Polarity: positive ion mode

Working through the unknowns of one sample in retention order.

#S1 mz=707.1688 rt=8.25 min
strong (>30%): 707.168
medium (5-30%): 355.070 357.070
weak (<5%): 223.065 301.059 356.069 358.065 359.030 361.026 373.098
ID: Unknown.

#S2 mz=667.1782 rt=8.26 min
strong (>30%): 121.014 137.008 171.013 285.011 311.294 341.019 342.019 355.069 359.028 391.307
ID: Reads as siloxane background ion.

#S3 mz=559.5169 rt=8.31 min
strong (>30%): 283.263 [C18H35O2+] 559.517 [C34H68N2NaO2+ precursor]
medium (5-30%): 124.111 [C8H14N+] 242.138 274.165 284.264
weak (<5%): 123.044 [C7H7O2+] 557.372 557.442
ID: Likely formula C34H68N2O2 ([M+Na]+, ion C34H68N2NaO2+). This ion alone may not settle the call.

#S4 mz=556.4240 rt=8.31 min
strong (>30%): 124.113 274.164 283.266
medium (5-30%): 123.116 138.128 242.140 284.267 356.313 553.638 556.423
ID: Small ions: 138.128 C9H16N+, 124.113 C8H14N+.

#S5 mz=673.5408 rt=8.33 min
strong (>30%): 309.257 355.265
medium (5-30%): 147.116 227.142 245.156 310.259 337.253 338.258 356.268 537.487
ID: The ion is C42H73O6+. A better scan would help confirm this.

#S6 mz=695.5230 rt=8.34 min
strong (>30%): 311.295 [C20H39O2+] 695.523 [C42H72NaO6+ precursor]
medium (5-30%): 123.043 312.301 323.271 341.283 416.316 527.405 693.461 693.514
ID: Tentative composition C42H72NaO6+. Class: Steroids and steroid derivatives. A better scan would help confirm this.

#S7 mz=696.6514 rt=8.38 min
strong (>30%): 311.295 [C20H39O2+] 416.318
medium (5-30%): 213.165 312.298 323.277 324.280 341.283 417.319 527.407 696.651 [C43H86NO5+ precursor]
ID: Tentative composition C43H86NO5+.
Structure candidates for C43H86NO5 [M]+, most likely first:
- 2-hydroxyethyl-methyl-bis(2-octadecanoyloxyethyl)azanium, CCCCCCCCCCCCCCCCCC(=O)OCC[N+](C)(CCO)CCOC(=O)CCCCCCCCCCCCCCCCC (0.30)
- not listed (0.70)

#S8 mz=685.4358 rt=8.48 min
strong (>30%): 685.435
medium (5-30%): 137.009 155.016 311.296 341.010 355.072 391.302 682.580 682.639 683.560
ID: Tentative composition C42H63NaO4P+. This ion alone may not settle the call.
